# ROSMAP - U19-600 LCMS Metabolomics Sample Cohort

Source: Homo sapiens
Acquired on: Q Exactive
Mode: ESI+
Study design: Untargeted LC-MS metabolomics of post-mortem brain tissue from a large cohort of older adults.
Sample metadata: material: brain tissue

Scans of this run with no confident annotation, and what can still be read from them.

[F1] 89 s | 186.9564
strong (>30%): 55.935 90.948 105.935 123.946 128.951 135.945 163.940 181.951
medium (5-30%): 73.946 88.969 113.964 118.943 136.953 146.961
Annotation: Reads as inorganic or metal-containing ion.

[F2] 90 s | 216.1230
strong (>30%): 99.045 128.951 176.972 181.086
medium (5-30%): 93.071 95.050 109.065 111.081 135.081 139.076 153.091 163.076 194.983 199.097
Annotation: C10H18NO4+; most likely C10H14O4 as [M+NH4]+. No structure assigned.
Chance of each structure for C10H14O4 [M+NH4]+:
21% 1-(2-methyl-5-oxooxolan-2-yl)pentane-1,4-dione, CC(=O)CCC(=O)C1(C)CCC(=O)O1
79% not listed
Peak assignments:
m/z 199.097 C10H15O4+
m/z 181.086 C10H13O3+
m/z 163.076 C10H11O2+
m/z 153.091 C9H13O2+
m/z 139.076 C8H11O2+
m/z 135.081 C9H11O+
m/z 111.081 C7H11O+
m/z 109.065 C7H9O+
m/z 99.045 C5H7O2+
m/z 95.050 C6H7O+
m/z 93.071 C7H9+

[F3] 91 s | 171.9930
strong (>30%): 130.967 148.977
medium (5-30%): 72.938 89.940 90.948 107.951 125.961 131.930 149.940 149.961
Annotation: Reads as inorganic or metal-containing ion.
